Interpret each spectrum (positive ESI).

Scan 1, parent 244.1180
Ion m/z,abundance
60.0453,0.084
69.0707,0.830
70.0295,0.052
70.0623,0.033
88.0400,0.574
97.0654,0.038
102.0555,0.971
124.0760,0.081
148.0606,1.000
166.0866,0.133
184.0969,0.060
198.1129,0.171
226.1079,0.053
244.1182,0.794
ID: Likely formula C11H17NO5 ([M+H]+, ion C11H18NO5+). Estimated probability 0.76. Collision energy 27.5.
Fragment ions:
- 60.0453 = C2H6NO+
- 69.0707 = C5H9+
- 70.0295 = C3H4NO+
- 88.0400 = C3H6NO2+
- 102.0555 = C4H8NO2+
- 124.0760 = C7H10NO+
- 148.0606 = C5H10NO4+ loss of C6H8O
- 166.0866 = C9H12NO2+ loss of C2H6O3
- 184.0969 = C9H14NO3+ loss of C2H4O2
- 198.1129 = C10H16NO3+ loss of CH2O2
- 226.1079 = C11H16NO4+ loss of H2O
- 244.1182 = C11H18NO5+ precursor

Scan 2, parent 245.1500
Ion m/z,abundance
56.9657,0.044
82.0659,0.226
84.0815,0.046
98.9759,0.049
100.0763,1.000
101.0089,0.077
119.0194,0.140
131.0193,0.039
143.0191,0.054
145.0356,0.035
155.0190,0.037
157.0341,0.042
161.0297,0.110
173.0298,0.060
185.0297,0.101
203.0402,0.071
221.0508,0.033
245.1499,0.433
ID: Likely formula C11H20N2O4 ([M+H]+, ion C11H21N2O4+). Class: Carboxylic acids and derivatives. Estimated probability 0.83. Collision energy 27.5.
Fragment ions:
- 82.0659 = C5H8N+
- 84.0815 = C5H10N+
- 100.0763 = C5H10NO+
- 245.1499 = C11H21N2O4+ precursor

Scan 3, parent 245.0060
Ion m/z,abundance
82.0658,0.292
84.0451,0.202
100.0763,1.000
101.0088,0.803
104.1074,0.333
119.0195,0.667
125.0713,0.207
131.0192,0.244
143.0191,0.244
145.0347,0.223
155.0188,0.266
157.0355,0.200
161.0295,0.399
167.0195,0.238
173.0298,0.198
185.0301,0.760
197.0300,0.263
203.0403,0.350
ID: By mass alone: 84.0451 C4H6NO+. Commonly read as 84.0451 (glutamate or glutamine fragment), though other structures fit. Formula: undetermined. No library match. Collision energy 27.5.
